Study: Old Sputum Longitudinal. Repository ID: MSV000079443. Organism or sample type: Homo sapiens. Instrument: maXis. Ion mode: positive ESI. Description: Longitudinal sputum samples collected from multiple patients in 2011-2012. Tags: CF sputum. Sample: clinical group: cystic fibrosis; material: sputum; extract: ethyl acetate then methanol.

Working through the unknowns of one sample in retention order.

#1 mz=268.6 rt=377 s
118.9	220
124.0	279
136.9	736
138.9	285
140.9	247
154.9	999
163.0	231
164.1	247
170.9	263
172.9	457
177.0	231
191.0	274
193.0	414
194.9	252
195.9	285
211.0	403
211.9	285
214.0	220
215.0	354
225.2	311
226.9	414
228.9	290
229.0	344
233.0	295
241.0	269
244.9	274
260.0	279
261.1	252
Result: Likely inorganic or metal-containing ion.

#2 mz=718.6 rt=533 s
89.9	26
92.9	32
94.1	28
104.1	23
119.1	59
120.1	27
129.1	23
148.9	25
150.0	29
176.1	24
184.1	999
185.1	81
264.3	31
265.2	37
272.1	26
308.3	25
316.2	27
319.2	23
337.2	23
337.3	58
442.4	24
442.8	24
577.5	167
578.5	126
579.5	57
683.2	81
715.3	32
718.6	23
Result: Best ion formula, uncertain: C40H81NO7P+.

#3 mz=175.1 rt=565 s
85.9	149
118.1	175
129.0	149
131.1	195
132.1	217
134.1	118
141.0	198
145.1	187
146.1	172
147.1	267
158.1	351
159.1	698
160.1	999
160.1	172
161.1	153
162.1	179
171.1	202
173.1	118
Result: Best ion formula, uncertain: C11H15N2+. The call may need more than this one scan.

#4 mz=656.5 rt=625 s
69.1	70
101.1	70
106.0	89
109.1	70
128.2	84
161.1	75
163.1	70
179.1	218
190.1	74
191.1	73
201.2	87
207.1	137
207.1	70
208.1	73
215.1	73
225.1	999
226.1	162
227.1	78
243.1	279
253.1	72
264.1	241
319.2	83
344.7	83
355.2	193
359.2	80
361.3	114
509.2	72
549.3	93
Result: Best ion formula, uncertain: C41H70NO5+.

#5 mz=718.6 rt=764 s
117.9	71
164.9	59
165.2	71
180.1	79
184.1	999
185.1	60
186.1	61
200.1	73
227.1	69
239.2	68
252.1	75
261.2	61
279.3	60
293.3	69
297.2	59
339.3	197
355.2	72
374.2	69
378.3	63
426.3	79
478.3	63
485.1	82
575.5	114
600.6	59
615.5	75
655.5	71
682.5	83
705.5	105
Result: Best ion formula, uncertain: C39H81N3O6P+.

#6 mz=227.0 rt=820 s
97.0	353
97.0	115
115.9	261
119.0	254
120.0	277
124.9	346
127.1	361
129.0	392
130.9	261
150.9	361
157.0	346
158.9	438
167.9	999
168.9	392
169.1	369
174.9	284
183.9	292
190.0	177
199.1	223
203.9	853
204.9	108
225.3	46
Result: Likely inorganic or metal-containing ion.
